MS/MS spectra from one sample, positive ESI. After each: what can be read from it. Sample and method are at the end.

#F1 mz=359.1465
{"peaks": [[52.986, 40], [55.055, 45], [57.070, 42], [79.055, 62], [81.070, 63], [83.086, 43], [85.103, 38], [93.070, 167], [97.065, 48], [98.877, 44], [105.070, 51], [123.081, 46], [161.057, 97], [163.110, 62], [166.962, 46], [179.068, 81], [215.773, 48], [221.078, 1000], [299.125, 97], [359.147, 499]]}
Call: Low-mass fragments fit 105.070 C8H9+, 93.070 C7H9+, 81.070 C6H9+, 79.055 C6H7+. Eluted at 262 s.

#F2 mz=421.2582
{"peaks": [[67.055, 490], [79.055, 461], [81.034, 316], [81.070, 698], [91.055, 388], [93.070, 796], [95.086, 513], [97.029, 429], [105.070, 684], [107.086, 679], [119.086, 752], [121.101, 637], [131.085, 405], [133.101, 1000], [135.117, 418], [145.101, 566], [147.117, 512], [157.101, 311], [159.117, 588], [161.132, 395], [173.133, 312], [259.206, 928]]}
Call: Low-mass fragments fit 173.133 C13H17+, 161.132 C12H17+, 159.117 C12H15+, 157.101 C12H13+, 131.085 C10H11+, 119.086 C9H11+, 107.086 C8H11+, 105.070 C8H9+, 97.029 C5H5O2+, 95.086 C7H11+, 93.070 C7H9+, 91.055 C7H7+, 81.070 C6H9+, 81.034 C5H5O+, 79.055 C6H7+, 67.055 C5H7+. Eluted at 247 s.

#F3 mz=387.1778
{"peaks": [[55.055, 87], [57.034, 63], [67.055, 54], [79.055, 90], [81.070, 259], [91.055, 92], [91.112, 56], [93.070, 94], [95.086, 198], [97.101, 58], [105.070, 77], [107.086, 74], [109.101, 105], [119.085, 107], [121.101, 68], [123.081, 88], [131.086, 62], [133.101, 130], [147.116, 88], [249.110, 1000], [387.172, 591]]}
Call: Low-mass fragments fit 131.086 C10H11+, 123.081 C8H11O+, 119.085 C9H11+, 109.101 C8H13+, 107.086 C8H11+, 105.070 C8H9+, 97.101 C7H13+, 95.086 C7H11+, 93.070 C7H9+, 91.055 C7H7+, 81.070 C6H9+, 79.055 C6H7+, 67.055 C5H7+, 57.034 C3H5O+, 55.055 C4H7+. Eluted at 268 s.

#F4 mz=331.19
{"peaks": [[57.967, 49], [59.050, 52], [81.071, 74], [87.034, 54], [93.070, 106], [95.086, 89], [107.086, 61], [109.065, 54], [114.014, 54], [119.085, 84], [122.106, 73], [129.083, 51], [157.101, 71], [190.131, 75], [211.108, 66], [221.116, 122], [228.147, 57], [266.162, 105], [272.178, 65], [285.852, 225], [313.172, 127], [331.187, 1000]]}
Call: Low-mass fragments fit 157.101 C12H13+, 119.085 C9H11+, 107.086 C8H11+, 95.086 C7H11+, 93.070 C7H9+, 81.071 C6H9+, 59.050 C3H7O+. Eluted at 244 s.

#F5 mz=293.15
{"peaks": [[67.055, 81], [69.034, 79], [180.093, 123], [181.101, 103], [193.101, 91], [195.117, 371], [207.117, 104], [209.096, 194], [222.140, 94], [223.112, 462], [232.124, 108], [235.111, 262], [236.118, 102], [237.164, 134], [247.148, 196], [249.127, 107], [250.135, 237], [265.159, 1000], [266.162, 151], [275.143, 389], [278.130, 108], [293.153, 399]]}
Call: Low-mass fragments fit 69.034 C4H5O+, 67.055 C5H7+. Eluted at 244 s.

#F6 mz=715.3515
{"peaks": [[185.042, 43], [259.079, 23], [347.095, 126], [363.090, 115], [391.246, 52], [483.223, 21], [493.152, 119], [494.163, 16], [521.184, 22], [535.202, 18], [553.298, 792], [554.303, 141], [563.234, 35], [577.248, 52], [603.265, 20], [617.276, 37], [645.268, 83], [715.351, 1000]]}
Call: Unassigned. Eluted at 242 s.

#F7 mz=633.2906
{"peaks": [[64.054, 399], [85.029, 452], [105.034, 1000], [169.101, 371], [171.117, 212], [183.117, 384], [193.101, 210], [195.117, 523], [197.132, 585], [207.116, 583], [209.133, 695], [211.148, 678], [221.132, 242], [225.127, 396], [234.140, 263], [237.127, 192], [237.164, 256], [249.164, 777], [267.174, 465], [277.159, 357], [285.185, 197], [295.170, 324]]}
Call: Low-mass fragments fit 171.117 C13H15+, 85.029 C4H5O2+. Eluted at 248 s.

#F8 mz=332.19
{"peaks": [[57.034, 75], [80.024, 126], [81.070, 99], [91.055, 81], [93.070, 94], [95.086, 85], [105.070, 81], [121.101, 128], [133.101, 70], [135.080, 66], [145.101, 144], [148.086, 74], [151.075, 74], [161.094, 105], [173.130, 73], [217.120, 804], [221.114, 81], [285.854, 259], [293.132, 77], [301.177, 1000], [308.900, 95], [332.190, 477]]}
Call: Low-mass fragments fit 105.070 C8H9+, 95.086 C7H11+, 93.070 C7H9+, 91.055 C7H7+, 81.070 C6H9+, 57.034 C3H5O+. Eluted at 247 s.

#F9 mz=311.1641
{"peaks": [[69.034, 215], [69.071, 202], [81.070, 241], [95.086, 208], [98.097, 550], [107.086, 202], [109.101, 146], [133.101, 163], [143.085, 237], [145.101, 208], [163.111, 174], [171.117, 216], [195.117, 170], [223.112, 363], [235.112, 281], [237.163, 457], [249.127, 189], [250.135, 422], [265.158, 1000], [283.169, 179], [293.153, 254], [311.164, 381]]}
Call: Low-mass fragments fit 171.117 C13H15+, 143.085 C11H11+, 109.101 C8H13+, 107.086 C8H11+, 98.097 C6H12N+, 95.086 C7H11+, 81.070 C6H9+, 69.071 C5H9+, 69.034 C4H5O+. Eluted at 247 s.

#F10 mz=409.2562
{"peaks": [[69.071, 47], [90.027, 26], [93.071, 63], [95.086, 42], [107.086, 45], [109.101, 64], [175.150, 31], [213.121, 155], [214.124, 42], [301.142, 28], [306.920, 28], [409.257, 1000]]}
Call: Low-mass fragments fit 109.101 C8H13+, 107.086 C8H11+, 95.086 C7H11+, 93.071 C7H9+, 69.071 C5H9+. Eluted at 251 s.

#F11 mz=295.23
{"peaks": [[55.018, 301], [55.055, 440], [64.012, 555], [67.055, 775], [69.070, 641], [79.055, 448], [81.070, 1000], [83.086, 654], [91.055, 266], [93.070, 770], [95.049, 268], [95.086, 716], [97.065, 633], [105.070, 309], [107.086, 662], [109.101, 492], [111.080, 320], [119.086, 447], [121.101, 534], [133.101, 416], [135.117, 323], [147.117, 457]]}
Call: Low-mass fragments fit 95.086 C7H11+, 95.049 C6H7O+, 93.070 C7H9+, 91.055 C7H7+, 83.086 C6H11+, 81.070 C6H9+, 79.055 C6H7+, 69.070 C5H9+, 67.055 C5H7+, 55.055 C4H7+, 55.018 C3H3O+. Eluted at 265 s.

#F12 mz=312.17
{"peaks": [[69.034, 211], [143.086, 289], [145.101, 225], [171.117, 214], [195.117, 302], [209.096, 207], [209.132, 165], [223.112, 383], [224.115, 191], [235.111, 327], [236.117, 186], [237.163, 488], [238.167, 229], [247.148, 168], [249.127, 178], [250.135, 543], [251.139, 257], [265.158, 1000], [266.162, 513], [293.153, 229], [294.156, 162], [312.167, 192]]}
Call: Low-mass fragments fit 171.117 C13H15+, 143.086 C11H11+, 69.034 C4H5O+. Eluted at 244 s.

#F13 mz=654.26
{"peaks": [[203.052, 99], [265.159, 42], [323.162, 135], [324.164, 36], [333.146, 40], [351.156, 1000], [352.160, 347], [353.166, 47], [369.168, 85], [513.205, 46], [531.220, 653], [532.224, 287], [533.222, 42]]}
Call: Tentative composition C33H42NaO12+. The selected precursor is its M+1 isotope peak. Eluted at 245 s.

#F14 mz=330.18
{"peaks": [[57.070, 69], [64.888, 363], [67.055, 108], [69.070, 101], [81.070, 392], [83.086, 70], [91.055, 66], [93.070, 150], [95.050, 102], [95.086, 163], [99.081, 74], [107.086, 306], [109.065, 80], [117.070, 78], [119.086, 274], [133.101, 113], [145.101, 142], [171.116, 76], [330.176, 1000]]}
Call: Low-mass fragments fit 119.086 C9H11+, 117.070 C9H9+, 107.086 C8H11+, 99.081 C6H11O+, 95.086 C7H11+, 95.050 C6H7O+, 93.070 C7H9+, 91.055 C7H7+, 83.086 C6H11+, 81.070 C6H9+, 69.070 C5H9+, 67.055 C5H7+, 57.070 C4H9+. Eluted at 259 s.

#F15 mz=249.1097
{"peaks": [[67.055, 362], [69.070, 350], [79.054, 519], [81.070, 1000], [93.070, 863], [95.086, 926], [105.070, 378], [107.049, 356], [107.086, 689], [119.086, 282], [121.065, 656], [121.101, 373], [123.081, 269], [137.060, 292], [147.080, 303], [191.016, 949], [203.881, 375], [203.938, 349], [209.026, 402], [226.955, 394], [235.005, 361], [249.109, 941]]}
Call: Low-mass fragments fit 123.081 C8H11O+, 121.065 C8H9O+, 119.086 C9H11+, 107.086 C8H11+, 107.049 C7H7O+, 105.070 C8H9+, 95.086 C7H11+, 93.070 C7H9+, 81.070 C6H9+, 79.054 C6H7+, 69.070 C5H9+, 67.055 C5H7+. Eluted at 260 s.

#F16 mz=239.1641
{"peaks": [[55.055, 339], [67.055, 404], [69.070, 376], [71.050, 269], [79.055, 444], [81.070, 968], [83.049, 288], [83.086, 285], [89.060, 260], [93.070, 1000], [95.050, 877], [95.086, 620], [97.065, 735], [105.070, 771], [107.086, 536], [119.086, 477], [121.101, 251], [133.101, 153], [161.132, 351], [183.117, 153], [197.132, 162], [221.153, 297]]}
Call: Low-mass fragments fit 119.086 C9H11+, 107.086 C8H11+, 105.070 C8H9+, 97.065 C6H9O+, 95.086 C7H11+, 95.050 C6H7O+, 93.070 C7H9+, 89.060 C4H9O2+, 83.086 C6H11+, 83.049 C5H7O+, 81.070 C6H9+, 79.055 C6H7+, 71.050 C4H7O+, 69.070 C5H9+, 67.055 C5H7+, 55.055 C4H7+. Eluted at 250 s.

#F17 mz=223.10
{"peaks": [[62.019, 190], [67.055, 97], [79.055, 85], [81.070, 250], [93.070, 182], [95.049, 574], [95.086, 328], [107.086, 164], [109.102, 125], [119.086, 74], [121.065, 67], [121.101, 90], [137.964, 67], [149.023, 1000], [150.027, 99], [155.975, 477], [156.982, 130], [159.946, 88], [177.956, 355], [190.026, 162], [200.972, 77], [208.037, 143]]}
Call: Low-mass fragments fit 119.086 C9H11+, 109.102 C8H13+, 107.086 C8H11+, 95.086 C7H11+, 93.070 C7H9+, 81.070 C6H9+, 79.055 C6H7+, 67.055 C5H7+. Eluted at 253 s.

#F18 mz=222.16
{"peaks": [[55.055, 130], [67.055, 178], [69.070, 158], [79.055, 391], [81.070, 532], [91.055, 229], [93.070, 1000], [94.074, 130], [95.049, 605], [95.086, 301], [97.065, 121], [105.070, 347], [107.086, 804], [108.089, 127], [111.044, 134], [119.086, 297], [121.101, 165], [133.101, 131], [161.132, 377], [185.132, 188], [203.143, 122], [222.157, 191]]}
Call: Low-mass fragments fit 161.132 C12H17+, 119.086 C9H11+, 107.086 C8H11+, 105.070 C8H9+, 97.065 C6H9O+, 95.086 C7H11+, 95.049 C6H7O+, 93.070 C7H9+, 91.055 C7H7+, 81.070 C6H9+, 79.055 C6H7+, 69.070 C5H9+, 67.055 C5H7+, 55.055 C4H7+. Eluted at 250 s.

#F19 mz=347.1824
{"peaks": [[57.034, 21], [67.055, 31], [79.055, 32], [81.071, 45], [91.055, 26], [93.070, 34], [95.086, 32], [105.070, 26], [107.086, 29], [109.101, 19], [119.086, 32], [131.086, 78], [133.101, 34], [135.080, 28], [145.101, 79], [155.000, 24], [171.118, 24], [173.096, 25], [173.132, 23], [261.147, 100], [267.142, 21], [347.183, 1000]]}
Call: Low-mass fragments fit 173.132 C13H17+, 131.086 C10H11+, 119.086 C9H11+, 109.101 C8H13+, 107.086 C8H11+, 105.070 C8H9+, 95.086 C7H11+, 93.070 C7H9+, 91.055 C7H7+, 81.071 C6H9+, 79.055 C6H7+, 67.055 C5H7+, 57.034 C3H5O+. Eluted at 242 s.

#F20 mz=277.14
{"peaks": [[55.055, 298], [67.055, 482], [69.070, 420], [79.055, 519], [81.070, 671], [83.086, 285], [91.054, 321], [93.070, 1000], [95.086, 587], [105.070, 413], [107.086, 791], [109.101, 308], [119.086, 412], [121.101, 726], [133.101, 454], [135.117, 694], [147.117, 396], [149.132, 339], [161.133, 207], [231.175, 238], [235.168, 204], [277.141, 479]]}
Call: Low-mass fragments fit 161.133 C12H17+, 149.132 C11H17+, 119.086 C9H11+, 109.101 C8H13+, 107.086 C8H11+, 105.070 C8H9+, 95.086 C7H11+, 93.070 C7H9+, 91.054 C7H7+, 83.086 C6H11+, 81.070 C6H9+, 79.055 C6H7+, 69.070 C5H9+, 67.055 C5H7+, 55.055 C4H7+. Eluted at 268 s.

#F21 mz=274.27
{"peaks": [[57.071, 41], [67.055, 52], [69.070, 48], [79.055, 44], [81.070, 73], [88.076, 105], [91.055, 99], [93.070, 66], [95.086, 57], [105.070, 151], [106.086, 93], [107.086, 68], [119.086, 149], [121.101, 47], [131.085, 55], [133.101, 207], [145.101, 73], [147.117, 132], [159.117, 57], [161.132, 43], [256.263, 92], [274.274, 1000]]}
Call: Low-mass fragments fit 69.070 C5H9+, 67.055 C5H7+, 57.071 C4H9+. Eluted at 257 s.

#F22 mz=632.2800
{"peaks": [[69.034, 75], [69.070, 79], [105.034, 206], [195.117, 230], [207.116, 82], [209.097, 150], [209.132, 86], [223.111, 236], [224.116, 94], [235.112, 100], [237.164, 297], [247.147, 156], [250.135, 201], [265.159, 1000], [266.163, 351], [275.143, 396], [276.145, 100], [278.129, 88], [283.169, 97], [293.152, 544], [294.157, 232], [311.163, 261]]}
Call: Tentative composition C33H43O12+. The selected precursor is its M+1 isotope peak. Eluted at 244 s.

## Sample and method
Source: Euphorbiaceae
Mass spectrometer: Q-Exactive Plus
Preparation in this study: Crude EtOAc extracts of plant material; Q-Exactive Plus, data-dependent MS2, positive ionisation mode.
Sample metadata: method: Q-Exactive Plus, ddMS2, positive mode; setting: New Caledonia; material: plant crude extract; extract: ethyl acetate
Study: New Caledonian Euphorbiaceae part1
Accession: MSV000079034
